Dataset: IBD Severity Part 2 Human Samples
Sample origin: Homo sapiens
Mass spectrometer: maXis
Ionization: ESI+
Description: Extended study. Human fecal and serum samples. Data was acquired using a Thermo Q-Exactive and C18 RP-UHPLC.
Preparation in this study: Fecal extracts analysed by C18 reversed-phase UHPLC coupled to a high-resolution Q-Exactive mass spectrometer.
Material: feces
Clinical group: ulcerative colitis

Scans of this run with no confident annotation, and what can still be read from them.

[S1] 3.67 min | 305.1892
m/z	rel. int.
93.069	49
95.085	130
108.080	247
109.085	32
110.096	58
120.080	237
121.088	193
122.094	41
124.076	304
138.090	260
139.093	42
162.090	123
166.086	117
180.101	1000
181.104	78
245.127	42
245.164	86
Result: Best ion formula, uncertain: C17H25N2O3+. (p = 0.66).
Peak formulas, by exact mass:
m/z 245.164 C15H21N2O+ loss of C2H4O2
m/z 245.127 C14H17N2O2+ loss of C3H8O
m/z 180.101 C10H14NO2+
m/z 166.086 C9H12NO2+
m/z 162.090 C10H12NO+
m/z 138.090 C8H12NO+
m/z 124.076 C7H10NO+
m/z 120.080 C8H10N+
m/z 110.096 C7H12N+
m/z 108.080 C7H10N+
m/z 95.085 C7H11+
m/z 93.069 C7H9+

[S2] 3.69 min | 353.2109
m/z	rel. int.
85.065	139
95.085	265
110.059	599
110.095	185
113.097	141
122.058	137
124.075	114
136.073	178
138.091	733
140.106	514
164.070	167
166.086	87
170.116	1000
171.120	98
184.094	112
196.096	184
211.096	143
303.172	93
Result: Best ion formula, uncertain: C19H25N6O+. Another ion of the same compound would help confirm this. (p = 0.66).
Peak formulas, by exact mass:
m/z 211.096 C12H11N4+
m/z 140.106 C8H14NO+
m/z 138.091 C8H12NO+
m/z 124.075 C7H10NO+
m/z 113.097 C7H13O+
m/z 110.095 C7H12N+
m/z 110.059 C6H8NO+
m/z 95.085 C7H11+
m/z 85.065 C5H9O+

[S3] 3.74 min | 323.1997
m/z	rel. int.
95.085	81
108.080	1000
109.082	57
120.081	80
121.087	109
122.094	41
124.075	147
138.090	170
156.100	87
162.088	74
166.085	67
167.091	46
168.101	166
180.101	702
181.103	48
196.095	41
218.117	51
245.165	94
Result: Best ion formula, uncertain: C17H27N2O4+. (p = 0.64).
Peak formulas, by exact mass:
m/z 245.165 C15H21N2O+ loss of C2H6O3
m/z 218.117 C13H16NO2+
m/z 196.095 C10H14NO3+
m/z 180.101 C10H14NO2+
m/z 168.101 C9H14NO2+
m/z 166.085 C9H12NO2+
m/z 156.100 C8H14NO2+
m/z 138.090 C8H12NO+
m/z 124.075 C7H10NO+
m/z 122.094 C8H12N+
m/z 121.087 C5H13O3+
m/z 120.081 C8H10N+
m/z 108.080 C7H10N+
m/z 95.085 C7H11+

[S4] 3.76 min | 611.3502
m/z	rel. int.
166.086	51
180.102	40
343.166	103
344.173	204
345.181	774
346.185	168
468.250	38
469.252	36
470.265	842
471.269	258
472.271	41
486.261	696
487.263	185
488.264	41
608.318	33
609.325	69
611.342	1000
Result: Ion C33H47N4O7+, likely [M+H]+ of C33H46N4O7; structure open. Likely class: Tetrapyrroles and derivatives. This scan alone may not settle the call. (p = 0.85).
Ranked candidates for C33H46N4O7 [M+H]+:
0.06 CCC1C(C=C2NC(Cc3[nH]c(CC4NC(=O)C(C(C)O)=C4C)c(C)c3CCC(=O)O)=C(CCC(=O)O)C2C)NC(=O)C1C
0.04 CC=C1C(O)NC(Cc2[nH]c(C=c3[nH]c(=C(O)C4NC(=O)C(C)C4CC)c(C)c3CCC(=O)O)c(CCC(=O)O)c2C)C1C
0.90 other
Peak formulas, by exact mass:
m/z 611.342 C33H47N4O7+ (precursor)
m/z 469.252 C28H37O6+
m/z 344.173 C22H22N3O+
m/z 180.102 C10H14NO2+
m/z 166.086 C9H12NO2+

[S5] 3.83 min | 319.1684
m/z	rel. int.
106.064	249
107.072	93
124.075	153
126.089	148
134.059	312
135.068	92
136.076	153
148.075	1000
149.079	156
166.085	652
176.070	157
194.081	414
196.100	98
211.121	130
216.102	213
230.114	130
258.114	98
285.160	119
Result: Ion C17H23N2O4+, likely [M+H]+ of C17H22N2O4; structure open. This scan alone may not settle the call. (p = 0.81).
Peak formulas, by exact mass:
m/z 230.114 C14H16NO2+ loss of C3H7NO2
m/z 216.102 C13H14NO2+
m/z 211.121 C14H15N2+
m/z 194.081 C10H12NO3+
m/z 176.070 C10H10NO2+
m/z 166.085 C9H12NO2+
m/z 148.075 C9H10NO+
m/z 136.076 C8H10NO+
m/z 134.059 C8H8NO+
m/z 126.089 C7H12NO+
m/z 124.075 C7H10NO+
m/z 106.064 C7H8N+

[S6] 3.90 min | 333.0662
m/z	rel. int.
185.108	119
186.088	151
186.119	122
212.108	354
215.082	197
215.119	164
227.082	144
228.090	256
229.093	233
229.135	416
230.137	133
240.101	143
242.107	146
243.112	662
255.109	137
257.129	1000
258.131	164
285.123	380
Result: Ion formula C12H14N4NaO4S+; adduct and structure open. Another ion of the same compound would help confirm this. Some main peaks are unassigned, so the spectrum may be mixed.

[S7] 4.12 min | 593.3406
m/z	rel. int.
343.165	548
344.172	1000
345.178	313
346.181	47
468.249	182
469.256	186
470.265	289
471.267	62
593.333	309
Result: Ion C33H45N4O6+, likely [M+H]+ of C33H44N4O6; structure open. Likely class: Tetrapyrroles and derivatives. (p = 0.88).
Ranked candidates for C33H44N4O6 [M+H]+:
0.12 CCC1=C(C)C(=O)NC1CC1=NC(=Cc2[nH]c(CC3NC(=O)C(CC)C3C)c(C)c2CCC(=O)O)C(CCC(=O)O)=C1C (in silico)
0.04 CCC=C(C)C(Cc1[nH]c(C=C2N=C(CC3NC(=O)C(C)=C3CC)C(C)=C2CCC(=O)O)c(CCC(=O)O)c1C)NC=O
0.84 other
Peak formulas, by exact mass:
m/z 593.333 C33H45N4O6+ (precursor)
m/z 469.256 C28H37O6+
m/z 344.172 C22H22N3O+

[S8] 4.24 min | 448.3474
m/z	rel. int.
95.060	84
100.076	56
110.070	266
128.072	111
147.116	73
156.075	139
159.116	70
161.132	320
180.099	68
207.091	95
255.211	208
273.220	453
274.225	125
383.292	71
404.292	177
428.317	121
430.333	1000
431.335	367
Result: Best ion formula, uncertain: C27H46NO4+. (p = 0.56).
Peak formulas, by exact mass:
m/z 430.333 C27H44NO3+ loss of H2O
m/z 383.292 C26H39O2+ loss of CH7NO2
m/z 273.220 C19H29O+
m/z 255.211 C19H27+
m/z 180.099 C10H14NO2+
m/z 161.132 C12H17+
m/z 159.116 C12H15+
m/z 147.116 C11H15+
m/z 128.072 C6H10NO2+
m/z 100.076 C5H10NO+

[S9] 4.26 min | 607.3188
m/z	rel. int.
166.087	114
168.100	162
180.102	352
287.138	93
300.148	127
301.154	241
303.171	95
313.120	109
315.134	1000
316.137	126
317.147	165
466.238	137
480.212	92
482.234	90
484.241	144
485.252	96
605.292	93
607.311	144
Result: Ion C33H43N4O7+, likely [M+H]+ of C33H42N4O7; structure open. Likely class: Tetrapyrroles and derivatives. This scan alone may not settle the call. (p = 0.82).
Peak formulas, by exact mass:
m/z 607.311 C33H43N4O7+ (precursor)
m/z 482.234 C31H32NO4+
m/z 466.238 C31H32NO3+
m/z 300.148 C20H18N3+
m/z 180.102 C10H14NO2+
m/z 168.100 C9H14NO2+
m/z 166.087 C9H12NO2+

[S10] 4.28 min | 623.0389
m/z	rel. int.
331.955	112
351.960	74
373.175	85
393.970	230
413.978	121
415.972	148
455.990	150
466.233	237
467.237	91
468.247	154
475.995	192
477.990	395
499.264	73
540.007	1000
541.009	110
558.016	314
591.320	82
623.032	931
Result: Likely inorganic or metal-containing ion. This scan alone may not settle the call. (p = 0.78)

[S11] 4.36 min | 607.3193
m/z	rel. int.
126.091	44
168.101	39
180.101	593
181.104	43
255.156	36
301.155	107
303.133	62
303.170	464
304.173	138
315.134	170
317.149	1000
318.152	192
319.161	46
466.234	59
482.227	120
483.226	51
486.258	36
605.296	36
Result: Best ion formula, uncertain: C33H43N4O7+. This scan alone may not settle the call. (p = 0.68).
Peak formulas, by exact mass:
m/z 180.101 C10H14NO2+
m/z 126.091 C7H12NO+

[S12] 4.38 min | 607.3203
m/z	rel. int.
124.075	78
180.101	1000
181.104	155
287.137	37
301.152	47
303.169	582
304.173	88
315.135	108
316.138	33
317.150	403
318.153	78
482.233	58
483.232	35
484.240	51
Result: Ion C33H43N4O7+, likely [M+H]+ of C33H42N4O7; structure open. Likely class: Tetrapyrroles and derivatives. (p = 0.87).
Peak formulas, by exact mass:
m/z 482.233 C31H32NO4+
m/z 180.101 C10H14NO2+
m/z 124.075 C7H10NO+

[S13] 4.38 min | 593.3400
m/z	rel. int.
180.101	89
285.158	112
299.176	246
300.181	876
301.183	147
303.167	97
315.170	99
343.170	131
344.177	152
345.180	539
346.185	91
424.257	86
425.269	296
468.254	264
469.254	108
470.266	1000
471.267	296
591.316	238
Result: Ion C33H45N4O6+, likely [M+H]+ of C33H44N4O6; structure open. Likely class: Tetrapyrroles and derivatives. This scan alone may not settle the call. (p = 0.90).
Ranked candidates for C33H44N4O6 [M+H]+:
0.44 Urobilinogen, CCC1=C(C)C(Cc2[nH]c(Cc3[nH]c(CC4NC(=O)C(C)=C4CC)c(C)c3CCC(=O)O)c(CCC(=O)O)c2C)NC1=O
0.03 CCC=C(C)C(Cc1[nH]c(C=C2N=C(CC3NC(=O)C(C)=C3CC)C(C)=C2CCC(=O)O)c(CCC(=O)O)c1C)NC=O
0.53 other
Peak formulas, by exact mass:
m/z 469.254 C28H37O6+
m/z 468.254 C31H34NO3+
m/z 343.170 C24H23O2+
m/z 285.158 C17H21N2O2+
m/z 180.101 C10H14NO2+

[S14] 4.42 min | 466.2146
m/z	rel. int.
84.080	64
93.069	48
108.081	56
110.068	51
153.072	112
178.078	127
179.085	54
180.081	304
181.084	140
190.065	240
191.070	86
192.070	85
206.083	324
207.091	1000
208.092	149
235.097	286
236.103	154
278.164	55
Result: Ion C24H28N5O5+, likely [M+H]+ of C24H27N5O5; structure open. Likely class: Carboxylic acids and derivatives. This scan alone may not settle the call. (p = 0.81).
Ranked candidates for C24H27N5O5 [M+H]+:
0.18 CC(C)C(C(=O)O)N(Cc1ccc(-c2ccccc2-c2nn[nH]n2)cc1)C(=O)CCCC(=O)O (in silico)
0.82 other
Peak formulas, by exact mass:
m/z 278.164 C18H20N3+
m/z 207.091 C14H11N2+
m/z 190.065 C14H8N+
m/z 180.081 C13H10N+
m/z 179.085 C14H11+
m/z 108.081 C7H10N+
m/z 93.069 C7H9+
m/z 84.080 C5H10N+

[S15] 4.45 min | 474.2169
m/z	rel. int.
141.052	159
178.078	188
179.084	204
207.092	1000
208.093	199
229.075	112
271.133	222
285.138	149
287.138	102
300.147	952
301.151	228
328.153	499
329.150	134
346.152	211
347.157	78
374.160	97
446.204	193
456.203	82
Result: Likely Valeryl-4-hydroxyvalsartan, CC(O)CCC(=O)N(Cc1ccc(-c2ccccc2-c2nn[nH]n2)cc1)C(C(=O)O)C(C)C (C24H29N5O4, [M+Na]+). Likely class: Carboxylic acids and derivatives. (p = 0.72).
Ranked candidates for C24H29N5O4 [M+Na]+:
0.72 Valeryl-4-hydroxyvalsartan, CC(O)CCC(=O)N(Cc1ccc(-c2ccccc2-c2nn[nH]n2)cc1)C(C(=O)O)C(C)C
0.28 other
Peak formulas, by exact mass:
m/z 456.203 C24H27N5NaO3+ loss of H2O
m/z 207.092 C14H11N2+
